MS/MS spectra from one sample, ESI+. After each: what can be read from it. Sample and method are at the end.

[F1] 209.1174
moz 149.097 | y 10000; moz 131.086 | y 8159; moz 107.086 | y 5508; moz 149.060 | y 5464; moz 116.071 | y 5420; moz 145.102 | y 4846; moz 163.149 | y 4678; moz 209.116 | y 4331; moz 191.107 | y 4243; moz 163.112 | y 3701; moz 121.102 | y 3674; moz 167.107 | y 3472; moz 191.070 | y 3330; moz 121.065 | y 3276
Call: Precursor loses H2O to 191.107, CH2O2 to 163.112, C2H4O2 to 149.097, CH2O2 + H2O to 145.102. Low-mass fragments fit 145.102 C11H13+, 131.086 C10H11+, 121.102 C9H13+, 121.065 C8H9O+, 107.086 C8H11+. It comes off at 12.8 min.

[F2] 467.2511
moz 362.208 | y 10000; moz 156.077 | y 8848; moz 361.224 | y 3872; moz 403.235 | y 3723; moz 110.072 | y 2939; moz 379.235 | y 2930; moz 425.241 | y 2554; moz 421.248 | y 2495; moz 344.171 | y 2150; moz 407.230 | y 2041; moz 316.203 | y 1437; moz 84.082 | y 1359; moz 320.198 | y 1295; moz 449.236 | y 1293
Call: Precursor loses C2H2O to 425.241, C2H4O2 to 407.230, CH2O2 + H2O to 403.235. Low-mass fragments fit 156.077 C6H10N3O2+, 110.072 C5H8N3+, 84.082 C5H10N+. Possible markers: 110.072 (histidine immonium). Tentative formulas, best first: C22H35N4O7+, score 0.43. It comes off at 12.6 min.

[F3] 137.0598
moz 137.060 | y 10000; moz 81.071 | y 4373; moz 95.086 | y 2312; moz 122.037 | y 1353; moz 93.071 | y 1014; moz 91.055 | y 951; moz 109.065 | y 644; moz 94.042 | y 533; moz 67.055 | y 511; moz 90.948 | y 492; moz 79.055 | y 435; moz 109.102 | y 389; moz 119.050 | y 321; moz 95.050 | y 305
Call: Precursor loses CO to 109.065, CO2 to 93.071, CH2O2 to 91.055. Likely formula C8H8O2 ([M+H]+, ion C8H9O2+). Estimated probability 0.81. It comes off at 13.1 min.

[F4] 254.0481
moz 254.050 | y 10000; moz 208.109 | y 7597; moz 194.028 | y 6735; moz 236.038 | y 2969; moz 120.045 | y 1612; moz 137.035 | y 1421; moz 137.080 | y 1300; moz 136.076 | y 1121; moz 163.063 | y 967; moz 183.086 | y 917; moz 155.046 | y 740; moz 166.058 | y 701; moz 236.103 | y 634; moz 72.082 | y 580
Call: Precursor loses H2O to 236.038, C2H4O2 to 194.028. Low-mass fragments fit 136.076 C8H10NO+. It comes off at 12.7 min.

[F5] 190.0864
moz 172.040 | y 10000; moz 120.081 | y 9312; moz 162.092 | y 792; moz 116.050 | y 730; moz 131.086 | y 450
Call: The ion is C11H12NO2+. It comes off at 13.0 min.

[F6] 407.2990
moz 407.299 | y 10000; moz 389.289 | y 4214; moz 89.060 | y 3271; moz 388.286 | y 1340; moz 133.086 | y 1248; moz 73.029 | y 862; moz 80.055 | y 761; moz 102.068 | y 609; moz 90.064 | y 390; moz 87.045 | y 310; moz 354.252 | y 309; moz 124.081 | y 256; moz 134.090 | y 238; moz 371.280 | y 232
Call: Precursor loses H2O to 389.289. Low-mass fragments fit 89.060 C4H9O2+, 87.045 C4H7O2+, 73.029 C3H5O2+. Possible markers: 89.060 (polyethylene glycol unit). It comes off at 13.0 min.

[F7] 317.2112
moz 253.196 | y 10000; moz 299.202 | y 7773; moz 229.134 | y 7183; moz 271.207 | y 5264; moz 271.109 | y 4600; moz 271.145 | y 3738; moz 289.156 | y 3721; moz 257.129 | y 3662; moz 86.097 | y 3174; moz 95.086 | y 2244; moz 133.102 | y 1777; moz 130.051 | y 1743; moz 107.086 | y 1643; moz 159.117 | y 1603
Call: Precursor loses H2O to 299.202, CH2O2 to 271.207, CH2O2 + H2O to 253.196. Low-mass fragments fit 159.117 C12H15+, 133.102 C10H13+, 107.086 C8H11+, 95.086 C7H11+, 86.097 C5H12N+. It comes off at 12.7 min.

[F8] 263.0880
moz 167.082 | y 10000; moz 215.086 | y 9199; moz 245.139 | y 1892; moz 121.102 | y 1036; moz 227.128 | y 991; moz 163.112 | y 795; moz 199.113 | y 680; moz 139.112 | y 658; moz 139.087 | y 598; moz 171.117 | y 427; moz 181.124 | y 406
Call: Precursor loses CH4S to 215.086. Tentatively 3,6-bis(2-methylsulfanylethyl)piperazine-2,5-dione, CSCCC1NC(=O)C(CCSC)NC1=O or a related isomer (C10H18N2O2S2, [M+H]+). Estimated probability 0.50. It comes off at 12.6 min.
Chance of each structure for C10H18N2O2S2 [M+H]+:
3,6-bis(2-methylsulfanylethyl)piperazine-2,5-dione, CSCCC1NC(=O)C(CCSC)NC1=O (0.29)
not listed (0.71)

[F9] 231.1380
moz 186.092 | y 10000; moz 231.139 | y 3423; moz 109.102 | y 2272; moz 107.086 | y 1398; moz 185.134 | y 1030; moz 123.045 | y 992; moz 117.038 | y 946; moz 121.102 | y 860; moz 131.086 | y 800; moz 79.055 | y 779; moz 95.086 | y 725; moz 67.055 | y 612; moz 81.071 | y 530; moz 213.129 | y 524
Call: Precursor loses CH2O2 to 185.134. The ion is C15H19O2+. This scan alone may not settle the call. Much of the strong signal is not assigned to this ion. It comes off at 13.3 min.

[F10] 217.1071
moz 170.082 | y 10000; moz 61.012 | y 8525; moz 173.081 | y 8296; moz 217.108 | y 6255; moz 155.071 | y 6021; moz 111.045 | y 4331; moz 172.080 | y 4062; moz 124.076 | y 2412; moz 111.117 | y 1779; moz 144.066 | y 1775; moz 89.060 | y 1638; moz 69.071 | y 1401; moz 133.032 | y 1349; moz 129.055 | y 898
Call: Tentative composition C9H14N4NaO+. It comes off at 12.7 min.

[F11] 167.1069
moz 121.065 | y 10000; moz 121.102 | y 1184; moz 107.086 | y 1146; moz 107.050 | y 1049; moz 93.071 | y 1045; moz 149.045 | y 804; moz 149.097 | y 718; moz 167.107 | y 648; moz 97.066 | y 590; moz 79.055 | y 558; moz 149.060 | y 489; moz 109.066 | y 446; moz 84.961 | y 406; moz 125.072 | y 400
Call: Precursor loses CH2O2 to 121.102, C2H6O to 121.065, C2H4O2 to 107.086. Likely formula C10H14O2 ([M+H]+, ion C10H15O2+). Estimated probability 0.79. It comes off at 13.3 min.

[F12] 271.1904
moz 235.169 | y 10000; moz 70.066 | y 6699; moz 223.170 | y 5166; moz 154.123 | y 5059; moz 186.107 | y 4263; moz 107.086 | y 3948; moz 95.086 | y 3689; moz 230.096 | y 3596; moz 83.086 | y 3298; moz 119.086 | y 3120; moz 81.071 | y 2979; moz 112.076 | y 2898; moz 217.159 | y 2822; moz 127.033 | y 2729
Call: Precursor loses 2 H2O to 235.169, 3 H2O to 217.159. Low-mass fragments fit 107.086 C8H11+, 95.086 C7H11+, 83.086 C6H11+, 81.071 C6H9+, 70.066 C4H8N+. Possible markers: 70.066 (proline immonium). It comes off at 12.8 min.

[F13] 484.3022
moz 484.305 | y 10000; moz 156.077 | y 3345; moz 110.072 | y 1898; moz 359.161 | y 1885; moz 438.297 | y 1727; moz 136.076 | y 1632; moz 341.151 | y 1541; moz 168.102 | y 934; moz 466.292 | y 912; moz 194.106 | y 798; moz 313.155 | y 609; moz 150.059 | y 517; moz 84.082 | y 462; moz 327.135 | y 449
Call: Precursor loses H2O to 466.292, CH2O2 to 438.297. Low-mass fragments fit 156.077 C6H10N3O2+, 136.076 C8H10NO+, 110.072 C5H8N3+, 84.082 C5H10N+. Possible markers: 136.076 (tyrosine immonium), 110.072 (histidine immonium). Tentative formulas, best first: C24H42N3O7+, score 0.58. Top candidate: [M+H]+ of C24H41N3O7. It comes off at 12.7 min.

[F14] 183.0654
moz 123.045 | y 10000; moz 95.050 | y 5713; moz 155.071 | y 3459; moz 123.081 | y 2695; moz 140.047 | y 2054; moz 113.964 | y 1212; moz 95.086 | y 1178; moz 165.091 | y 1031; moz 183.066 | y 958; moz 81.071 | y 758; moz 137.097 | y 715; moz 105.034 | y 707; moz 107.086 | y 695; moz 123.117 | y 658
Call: Precursor loses CO to 155.071, C2H4O2 to 123.045. Tentatively Syringaldehyde, COc1cc(C=O)cc(OC)c1O or a related isomer (C9H10O4, [M+H]+). Estimated probability 0.53. It comes off at 13.2 min.

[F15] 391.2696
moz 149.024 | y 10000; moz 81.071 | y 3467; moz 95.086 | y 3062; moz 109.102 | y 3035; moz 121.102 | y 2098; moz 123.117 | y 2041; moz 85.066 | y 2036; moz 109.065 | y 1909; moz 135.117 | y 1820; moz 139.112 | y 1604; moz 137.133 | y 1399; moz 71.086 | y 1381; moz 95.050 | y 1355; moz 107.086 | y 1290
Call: Low-mass fragments fit 135.117 C10H15+, 123.117 C9H15+, 121.102 C9H13+, 109.102 C8H13+, 109.065 C7H9O+, 95.086 C7H11+, 85.066 C5H9O+, 81.071 C6H9+. It comes off at 13.3 min.

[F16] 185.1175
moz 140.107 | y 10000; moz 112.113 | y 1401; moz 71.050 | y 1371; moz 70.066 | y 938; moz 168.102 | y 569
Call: Likely formula C10H16O3 ([M+H]+, ion C10H17O3+). Much of the strong signal is not assigned to this ion. It comes off at 12.7 min.

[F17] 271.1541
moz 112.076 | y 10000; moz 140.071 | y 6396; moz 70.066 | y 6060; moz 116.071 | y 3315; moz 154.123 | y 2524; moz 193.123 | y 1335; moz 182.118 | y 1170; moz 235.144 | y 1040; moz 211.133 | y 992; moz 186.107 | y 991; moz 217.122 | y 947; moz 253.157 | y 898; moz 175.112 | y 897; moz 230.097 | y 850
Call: Low-mass fragments fit 112.076 C6H10NO+, 70.066 C4H8N+. Possible markers: 70.066 (proline immonium). It comes off at 12.7 min.

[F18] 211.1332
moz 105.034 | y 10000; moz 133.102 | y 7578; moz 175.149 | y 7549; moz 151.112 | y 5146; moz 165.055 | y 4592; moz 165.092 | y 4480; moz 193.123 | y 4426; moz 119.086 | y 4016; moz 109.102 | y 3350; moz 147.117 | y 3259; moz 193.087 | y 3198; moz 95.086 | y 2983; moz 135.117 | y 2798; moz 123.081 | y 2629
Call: Precursor loses H2O to 193.123, C2H6O to 165.092, C2H4O2 to 151.112, CH2O2 + H2O to 147.117. Likely formula C12H18O3 ([M+H]+, ion C12H19O3+). Estimated probability 0.74. It comes off at 13.3 min.

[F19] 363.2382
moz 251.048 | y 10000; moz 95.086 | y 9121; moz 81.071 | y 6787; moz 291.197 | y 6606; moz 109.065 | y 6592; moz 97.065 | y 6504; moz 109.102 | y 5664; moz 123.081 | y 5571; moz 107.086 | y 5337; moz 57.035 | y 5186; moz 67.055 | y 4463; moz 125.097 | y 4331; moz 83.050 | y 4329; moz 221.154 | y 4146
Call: Low-mass fragments fit 123.081 C8H11O+, 109.102 C8H13+, 109.065 C7H9O+, 107.086 C8H11+, 97.065 C6H9O+, 95.086 C7H11+, 81.071 C6H9+, 67.055 C5H7+. It comes off at 12.7 min.

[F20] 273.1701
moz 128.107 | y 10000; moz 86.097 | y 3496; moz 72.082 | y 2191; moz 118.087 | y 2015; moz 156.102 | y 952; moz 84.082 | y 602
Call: Low-mass fragments fit 128.107 C7H14NO+, 86.097 C5H12N+, 84.082 C5H10N+, 72.082 C4H10N+. Possible markers: 86.097 (leucine or isoleucine immonium). It comes off at 13.2 min.

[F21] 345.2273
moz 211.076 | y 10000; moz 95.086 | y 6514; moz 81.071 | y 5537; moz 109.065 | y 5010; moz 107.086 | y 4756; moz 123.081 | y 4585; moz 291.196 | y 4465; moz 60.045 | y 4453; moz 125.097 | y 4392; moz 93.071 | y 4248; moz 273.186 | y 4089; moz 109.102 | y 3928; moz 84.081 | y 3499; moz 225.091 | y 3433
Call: Precursor loses 3 H2O to 291.196. Low-mass fragments fit 125.097 C8H13O+, 123.081 C8H11O+, 109.065 C7H9O+, 107.086 C8H11+, 95.086 C7H11+, 93.071 C7H9+, 81.071 C6H9+, 60.045 C2H6NO+. It comes off at 12.7 min.

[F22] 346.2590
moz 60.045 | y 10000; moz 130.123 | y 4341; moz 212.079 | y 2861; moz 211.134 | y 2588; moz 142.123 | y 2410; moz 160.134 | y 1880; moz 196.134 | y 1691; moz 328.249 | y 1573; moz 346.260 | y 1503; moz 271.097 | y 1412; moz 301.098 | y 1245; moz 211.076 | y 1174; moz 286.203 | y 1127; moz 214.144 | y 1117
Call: Precursor loses H2O to 328.249. Tentative composition C18H36NO5+. This scan alone may not settle the call. Estimated probability 0.86. It comes off at 12.7 min.

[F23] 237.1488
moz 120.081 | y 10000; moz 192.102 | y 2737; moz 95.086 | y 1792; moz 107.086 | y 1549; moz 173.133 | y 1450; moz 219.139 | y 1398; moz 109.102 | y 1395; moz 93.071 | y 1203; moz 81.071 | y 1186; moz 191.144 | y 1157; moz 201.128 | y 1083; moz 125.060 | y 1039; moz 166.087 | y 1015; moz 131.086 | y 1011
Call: Precursor loses H2O to 219.139, 2 H2O to 201.128, CH2O2 to 191.144, CH2O2 + H2O to 173.133. Low-mass fragments fit 173.133 C13H17+, 131.086 C10H11+, 125.060 C7H9O2+, 109.102 C8H13+, 107.086 C8H11+, 95.086 C7H11+, 93.071 C7H9+, 81.071 C6H9+. It comes off at 13.3 min.

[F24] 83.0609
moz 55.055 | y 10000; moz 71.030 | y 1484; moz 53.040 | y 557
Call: Likely formula C4H6N2 ([M+H]+, ion C4H7N2+). It comes off at 12.8 min.

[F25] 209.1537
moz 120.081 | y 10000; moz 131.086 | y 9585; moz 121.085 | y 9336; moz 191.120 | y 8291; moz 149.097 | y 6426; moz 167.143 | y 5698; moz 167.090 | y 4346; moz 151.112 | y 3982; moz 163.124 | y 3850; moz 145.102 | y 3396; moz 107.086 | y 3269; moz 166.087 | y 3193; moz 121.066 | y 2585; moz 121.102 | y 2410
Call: Precursor loses C2H2O to 167.143. Low-mass fragments fit 163.124 C10H15N2+, 121.102 C9H13+, 121.066 C8H9O+, 107.086 C8H11+. It comes off at 13.0 min.

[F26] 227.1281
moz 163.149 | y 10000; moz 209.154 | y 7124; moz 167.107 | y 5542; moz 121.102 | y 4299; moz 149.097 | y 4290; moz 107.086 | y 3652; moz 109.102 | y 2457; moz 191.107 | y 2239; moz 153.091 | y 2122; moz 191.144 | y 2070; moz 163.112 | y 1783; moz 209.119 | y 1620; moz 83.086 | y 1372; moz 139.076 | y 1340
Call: Precursor loses H2O to 209.119, 2 H2O to 191.107, C2H4O2 to 167.107, CH2O2 + H2O to 163.112. Likely formula C12H18O4 ([M+H]+, ion C12H19O4+). This scan alone may not settle the call. Estimated probability 0.88. It comes off at 12.8 min.

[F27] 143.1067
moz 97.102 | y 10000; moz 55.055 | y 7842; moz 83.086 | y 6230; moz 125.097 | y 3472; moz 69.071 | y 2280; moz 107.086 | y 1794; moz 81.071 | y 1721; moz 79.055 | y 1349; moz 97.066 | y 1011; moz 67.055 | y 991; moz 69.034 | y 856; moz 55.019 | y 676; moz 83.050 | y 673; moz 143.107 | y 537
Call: Precursor loses H2O to 125.097, 2 H2O to 107.086, CH2O2 to 97.102, C2H4O2 to 83.086. Likely formula C8H14O2 ([M+H]+, ion C8H15O2+). Estimated probability 0.82. It comes off at 12.8 min.

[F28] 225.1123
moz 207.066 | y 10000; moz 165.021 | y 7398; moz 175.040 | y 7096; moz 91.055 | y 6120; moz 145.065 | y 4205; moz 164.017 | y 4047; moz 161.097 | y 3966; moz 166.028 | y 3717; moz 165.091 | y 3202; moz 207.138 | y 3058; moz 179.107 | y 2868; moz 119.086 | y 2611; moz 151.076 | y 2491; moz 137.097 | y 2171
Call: Precursor loses CH2O2 to 179.107, C2H4O2 to 165.091, CH2O2 + H2O to 161.097. Tentative composition C12H17O4+. Estimated probability 0.74. It comes off at 13.3 min.
Chance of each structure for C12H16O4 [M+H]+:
Senkyunolide-H, CCCC=C1OC(=O)C2=C1CCC(O)C2O (0.11)
2-Hydroxy-4'-(2-hydroxyethoxy)-2-methylpropiophenone, CC(C)(O)C(=O)c1ccc(OCCO)cc1 (0.03)
not listed (0.86)

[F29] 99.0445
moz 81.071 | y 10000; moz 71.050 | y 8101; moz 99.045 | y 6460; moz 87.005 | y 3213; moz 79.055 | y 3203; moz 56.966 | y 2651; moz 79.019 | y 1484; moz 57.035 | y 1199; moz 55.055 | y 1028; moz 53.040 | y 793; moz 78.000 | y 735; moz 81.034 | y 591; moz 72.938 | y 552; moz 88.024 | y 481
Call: Precursor loses CO to 71.050, C2H2O to 57.035, CO2 to 55.055. Fragment formulas: 81.034 C5H5O+, 71.050 C4H7O+, 57.035 C3H5O+, 55.055 C4H7+, 53.040 C4H5+. Tentative composition C5H7O2+. It comes off at 12.5 min.

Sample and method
Organism: Mus musculus
MS platform: Q-Exactive
Preparation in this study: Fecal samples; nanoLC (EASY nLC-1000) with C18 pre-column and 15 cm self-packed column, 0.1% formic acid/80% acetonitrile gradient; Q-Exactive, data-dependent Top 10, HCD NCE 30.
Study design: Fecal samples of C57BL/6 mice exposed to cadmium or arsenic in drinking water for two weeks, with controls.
Strain: C57BL/6
Material: feces
Method: nanoLC Q-Exactive positive DDA
Medium: drinking water
Time: 2 weeks exposure
Study: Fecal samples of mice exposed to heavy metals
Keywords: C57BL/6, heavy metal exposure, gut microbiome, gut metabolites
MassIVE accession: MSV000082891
